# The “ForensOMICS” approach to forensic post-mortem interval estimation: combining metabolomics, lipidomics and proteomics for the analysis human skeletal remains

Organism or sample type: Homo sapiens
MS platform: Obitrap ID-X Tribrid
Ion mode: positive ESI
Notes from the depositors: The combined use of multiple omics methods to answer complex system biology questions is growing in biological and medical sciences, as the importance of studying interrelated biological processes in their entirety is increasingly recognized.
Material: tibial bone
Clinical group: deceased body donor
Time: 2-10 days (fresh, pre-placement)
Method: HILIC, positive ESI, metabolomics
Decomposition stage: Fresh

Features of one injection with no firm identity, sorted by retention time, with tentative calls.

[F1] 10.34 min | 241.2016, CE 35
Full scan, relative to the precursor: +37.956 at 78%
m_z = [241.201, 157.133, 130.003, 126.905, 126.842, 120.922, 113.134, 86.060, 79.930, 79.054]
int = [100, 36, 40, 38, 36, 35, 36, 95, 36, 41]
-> The ion is C12H25N4O+. A better scan would help confirm this.

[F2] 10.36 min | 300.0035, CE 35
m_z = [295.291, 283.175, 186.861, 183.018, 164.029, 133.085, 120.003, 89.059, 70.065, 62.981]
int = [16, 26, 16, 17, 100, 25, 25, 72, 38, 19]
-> Unassigned. The spectrum may be mixed.

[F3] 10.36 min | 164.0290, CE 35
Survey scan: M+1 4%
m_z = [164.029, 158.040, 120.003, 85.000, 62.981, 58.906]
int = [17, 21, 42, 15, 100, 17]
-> Reads as inorganic or metal-containing ion. A better scan would help confirm this.

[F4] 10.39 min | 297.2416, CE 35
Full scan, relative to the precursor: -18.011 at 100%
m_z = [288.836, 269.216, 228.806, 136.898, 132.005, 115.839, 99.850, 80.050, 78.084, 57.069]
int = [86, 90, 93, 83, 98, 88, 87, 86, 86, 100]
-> Tentative composition C18H33O3+. Much of the strong signal is not assigned to this ion.

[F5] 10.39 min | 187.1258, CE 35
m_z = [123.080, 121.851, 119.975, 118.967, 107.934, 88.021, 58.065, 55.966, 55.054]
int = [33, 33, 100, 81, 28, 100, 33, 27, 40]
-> The ion is C9H19N2S+. A better scan would help confirm this. Much of the strong signal is not assigned to this ion.

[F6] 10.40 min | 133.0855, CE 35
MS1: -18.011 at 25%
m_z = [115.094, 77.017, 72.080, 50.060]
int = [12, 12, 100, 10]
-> The ion is C6H13O3+. Much of the strong signal is not assigned to this ion.

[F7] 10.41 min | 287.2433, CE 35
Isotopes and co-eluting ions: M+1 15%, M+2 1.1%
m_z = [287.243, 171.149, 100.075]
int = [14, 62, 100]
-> [M+H]+ of C14H30N4O2; best candidate, uncertain: N1,N12-Diacetylspermine, CC(=O)NCCCNCCCCNCCCNC(C)=O.
Ranked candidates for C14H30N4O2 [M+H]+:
- N1,N12-Diacetylspermine, CC(=O)NCCCNCCCCNCCCNC(C)=O 66%
- other 34%
Assigned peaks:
- m/z 100.075 C5H10NO+
- m/z 171.149 C9H19N2O+
- m/z 287.243 C14H31N4O2+ (precursor)

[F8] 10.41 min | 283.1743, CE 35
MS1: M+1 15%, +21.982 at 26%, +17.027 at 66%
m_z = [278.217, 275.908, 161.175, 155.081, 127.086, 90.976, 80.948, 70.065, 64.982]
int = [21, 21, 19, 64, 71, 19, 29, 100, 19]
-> No annotation.

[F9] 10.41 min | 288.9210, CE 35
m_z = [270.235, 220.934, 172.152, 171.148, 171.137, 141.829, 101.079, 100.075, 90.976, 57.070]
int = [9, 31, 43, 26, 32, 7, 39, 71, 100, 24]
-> Unassigned.

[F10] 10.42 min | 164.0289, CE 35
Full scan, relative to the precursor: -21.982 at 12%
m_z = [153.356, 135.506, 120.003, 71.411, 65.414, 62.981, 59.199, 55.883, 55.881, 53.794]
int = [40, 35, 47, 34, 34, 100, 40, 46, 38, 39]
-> Reads as inorganic or metal-containing ion. A better scan would help confirm this.

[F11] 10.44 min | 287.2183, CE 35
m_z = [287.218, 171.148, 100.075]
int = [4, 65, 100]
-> Likely formula C12H26N6O2 ([M+H]+, ion C12H27N6O2+). Likely class: Carboxylic acids and derivatives. A better scan would help confirm this. The spectrum may be mixed.
Ranked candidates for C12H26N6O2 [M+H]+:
- CC(C)C(NC(=O)CN)C(=O)NCCCCN=C(N)N (in silico) 14%
- other 86%
Assigned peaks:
- m/z 100.075 C5H10NO+
- m/z 171.148 C9H19N2O+
- m/z 287.218 C12H27N6O2+ (precursor)

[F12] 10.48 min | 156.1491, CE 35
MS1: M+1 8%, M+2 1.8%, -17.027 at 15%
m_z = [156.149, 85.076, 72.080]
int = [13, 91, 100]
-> Likely formula C8H17N3 ([M+H]+, ion C8H18N3+).
Assigned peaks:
- m/z 72.080 C4H10N+
- m/z 85.076 C4H9N2+
- m/z 156.149 C8H18N3+ (precursor)

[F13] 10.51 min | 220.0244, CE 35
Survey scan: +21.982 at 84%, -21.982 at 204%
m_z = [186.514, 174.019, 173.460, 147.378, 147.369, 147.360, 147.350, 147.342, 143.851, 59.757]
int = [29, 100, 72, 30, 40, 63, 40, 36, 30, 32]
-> Tentative composition C5H11NNaO5S+. A better scan would help confirm this. Much of the strong signal is not assigned to this ion.

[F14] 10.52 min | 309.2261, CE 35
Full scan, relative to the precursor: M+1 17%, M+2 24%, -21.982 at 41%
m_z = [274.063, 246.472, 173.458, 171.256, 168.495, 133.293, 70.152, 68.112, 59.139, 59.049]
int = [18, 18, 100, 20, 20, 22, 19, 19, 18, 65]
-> The ion is C15H33O6+. Much of the strong signal is not assigned to this ion.

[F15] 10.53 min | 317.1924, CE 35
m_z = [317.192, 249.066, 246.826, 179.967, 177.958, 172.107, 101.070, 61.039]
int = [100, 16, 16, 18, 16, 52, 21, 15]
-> Likely formula C12H24N6O4 ([M+H]+, ion C12H25N6O4+). A better scan would help confirm this.
Assigned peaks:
- m/z 101.070 C4H9N2O+
- m/z 172.107 C7H14N3O2+
- m/z 317.192 C12H25N6O4+ (precursor)

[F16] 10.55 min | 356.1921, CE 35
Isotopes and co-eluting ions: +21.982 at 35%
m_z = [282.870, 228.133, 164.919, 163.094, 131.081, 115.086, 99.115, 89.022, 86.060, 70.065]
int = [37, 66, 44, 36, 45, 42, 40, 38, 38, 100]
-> Likely formula C15H25N5O5 ([M+H]+, ion C15H26N5O5+). Likely class: Polypeptides. A better scan would help confirm this.
Assigned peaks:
- m/z 70.065 C4H8N+
- m/z 86.060 C4H8NO+
- m/z 89.022 C3H5O3+
- m/z 115.086 C5H11N2O+
- m/z 131.081 C5H11N2O2+
- m/z 228.133 C10H18N3O3+

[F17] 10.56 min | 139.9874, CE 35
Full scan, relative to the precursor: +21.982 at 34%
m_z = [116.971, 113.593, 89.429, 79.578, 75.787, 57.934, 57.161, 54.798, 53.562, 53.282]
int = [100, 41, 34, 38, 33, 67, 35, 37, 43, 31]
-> Reads as inorganic or metal-containing ion. A better scan would help confirm this.

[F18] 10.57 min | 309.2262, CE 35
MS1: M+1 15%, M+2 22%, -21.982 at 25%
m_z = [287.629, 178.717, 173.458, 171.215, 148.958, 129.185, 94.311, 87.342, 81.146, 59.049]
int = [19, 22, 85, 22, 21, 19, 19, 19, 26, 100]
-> [M+H]+ of C15H32O6; best candidate, uncertain: PPG (5), CC(O)COC(C)COC(C)COC(C)COC(C)CO. Much of the strong signal is not assigned to this ion.

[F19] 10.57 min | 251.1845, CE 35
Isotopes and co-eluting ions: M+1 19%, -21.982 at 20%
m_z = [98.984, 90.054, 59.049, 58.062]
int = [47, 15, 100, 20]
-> [M+H]+ of C12H26O5; best candidate, uncertain: Tetrapropylene glycol, CC(O)COC(C)COC(C)COC(C)CO. Likely class: Organooxygen compounds. A better scan would help confirm this.
Ranked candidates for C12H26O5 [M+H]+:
- Tetrapropylene glycol, CC(O)COC(C)COC(C)COC(C)CO 64%
- CC(O)COC(C)COCC(C)OCC(C)O 3%
- other 33%
Assigned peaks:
- m/z 59.049 C3H7O+

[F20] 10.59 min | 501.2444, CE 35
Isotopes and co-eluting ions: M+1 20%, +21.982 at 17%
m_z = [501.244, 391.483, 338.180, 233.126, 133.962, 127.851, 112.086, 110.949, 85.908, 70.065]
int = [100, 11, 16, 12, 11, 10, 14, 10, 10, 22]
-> The ion is C24H33N6O6+. A better scan would help confirm this.

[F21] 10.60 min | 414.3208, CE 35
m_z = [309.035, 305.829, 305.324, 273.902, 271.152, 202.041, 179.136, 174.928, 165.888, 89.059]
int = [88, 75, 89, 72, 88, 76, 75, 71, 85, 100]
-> Tentative composition C23H44NO5+. A better scan would help confirm this. Much of the strong signal is not assigned to this ion.

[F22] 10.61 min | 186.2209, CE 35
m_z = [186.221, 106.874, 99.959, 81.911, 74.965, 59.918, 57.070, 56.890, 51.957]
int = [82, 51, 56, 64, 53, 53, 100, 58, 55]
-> Tentative composition C12H28N+. Much of the strong signal is not assigned to this ion.

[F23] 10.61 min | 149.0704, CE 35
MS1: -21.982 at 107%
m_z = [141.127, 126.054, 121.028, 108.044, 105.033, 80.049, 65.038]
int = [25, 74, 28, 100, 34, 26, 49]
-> Tentative composition C8H9N2O+.
Assigned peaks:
- m/z 65.038 C5H5+
- m/z 80.049 C5H6N+
- m/z 105.033 C7H5O+
- m/z 108.044 C6H6NO+

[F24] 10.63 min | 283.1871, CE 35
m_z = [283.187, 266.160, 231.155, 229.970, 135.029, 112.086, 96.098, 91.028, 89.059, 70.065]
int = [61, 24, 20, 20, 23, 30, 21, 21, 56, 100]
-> Likely formula C12H22N6O2 ([M+H]+, ion C12H23N6O2+). Likely class: Carboxylic acids and derivatives. A better scan would help confirm this. The spectrum may be mixed.
Assigned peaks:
- m/z 70.065 C4H8N+
- m/z 91.028 C5H3N2+
- m/z 112.086 C5H10N3+
- m/z 135.029 C5H3N4O+
- m/z 231.155 C8H19N6O2+
- m/z 266.160 C12H20N5O2+
- m/z 283.187 C12H23N6O2+ (precursor)

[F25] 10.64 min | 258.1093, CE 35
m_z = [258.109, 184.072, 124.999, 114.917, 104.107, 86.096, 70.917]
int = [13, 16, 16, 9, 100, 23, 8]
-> Ranked ion formulas (unconfirmed): C8H21NO6P+ (score 0.63, explains 80%); C10H21KNO4+ (score 0.10, explains 80%). If C8H21NO6P+: assigned ions: 184.072 C5H15NO4P+, 124.999 C2H6O4P+, 104.107 C5H14NO+, 86.096 C5H12N+. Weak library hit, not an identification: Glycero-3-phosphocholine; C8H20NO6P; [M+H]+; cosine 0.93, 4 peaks.

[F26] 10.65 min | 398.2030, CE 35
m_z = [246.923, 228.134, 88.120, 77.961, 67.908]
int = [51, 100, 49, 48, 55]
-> The ion is C17H28N5O6+. A better scan would help confirm this. Much of the strong signal is not assigned to this ion. The spectrum may be mixed.

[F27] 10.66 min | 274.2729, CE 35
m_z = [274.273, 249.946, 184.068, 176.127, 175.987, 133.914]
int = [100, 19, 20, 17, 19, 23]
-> Tentative composition C16H36NO2+.

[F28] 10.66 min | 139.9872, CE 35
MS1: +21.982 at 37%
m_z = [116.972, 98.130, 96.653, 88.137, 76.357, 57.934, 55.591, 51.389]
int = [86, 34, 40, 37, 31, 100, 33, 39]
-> Reads as inorganic or metal-containing ion. A better scan would help confirm this.

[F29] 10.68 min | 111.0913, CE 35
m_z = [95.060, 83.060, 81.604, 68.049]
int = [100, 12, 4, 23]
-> The ion is C6H11N2+.
Assigned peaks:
- m/z 68.049 C4H6N+
- m/z 83.060 C4H7N2+
- m/z 95.060 C5H7N2+

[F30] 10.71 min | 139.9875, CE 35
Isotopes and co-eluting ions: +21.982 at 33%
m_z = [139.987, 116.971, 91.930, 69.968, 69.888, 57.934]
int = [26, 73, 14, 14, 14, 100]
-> Reads as inorganic or metal-containing ion.

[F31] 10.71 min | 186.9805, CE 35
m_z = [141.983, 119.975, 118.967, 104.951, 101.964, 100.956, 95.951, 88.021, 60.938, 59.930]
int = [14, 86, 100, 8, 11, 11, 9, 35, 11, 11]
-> Reads as inorganic or metal-containing ion.

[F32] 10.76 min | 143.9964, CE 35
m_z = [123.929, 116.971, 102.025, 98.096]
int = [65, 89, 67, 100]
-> Reads as inorganic or metal-containing ion. A better scan would help confirm this. The spectrum may be mixed.

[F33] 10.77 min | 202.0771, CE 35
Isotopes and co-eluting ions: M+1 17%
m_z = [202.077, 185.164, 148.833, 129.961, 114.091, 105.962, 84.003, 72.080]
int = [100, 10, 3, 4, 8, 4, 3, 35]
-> No confident match or formula.

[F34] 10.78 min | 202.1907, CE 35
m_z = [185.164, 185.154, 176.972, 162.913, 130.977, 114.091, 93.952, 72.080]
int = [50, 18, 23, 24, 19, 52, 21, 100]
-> Likely formula C10H23N3O ([M+H]+, ion C10H24N3O+). The spectrum may be mixed.
Ranked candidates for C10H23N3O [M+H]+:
- N-[4-(4-aminobutylamino)butyl]acetamide, CC(=O)NCCCCNCCCCN 43%
- N-[(2S)-4-(4-aminobutylamino)butan-2-yl]acetamide, CC(=O)NC(C)CCNCCCCN 5%
- other 52%
Assigned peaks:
- m/z 72.080 C4H10N+
- m/z 114.091 C6H12NO+
- m/z 185.164 C10H21N2O+
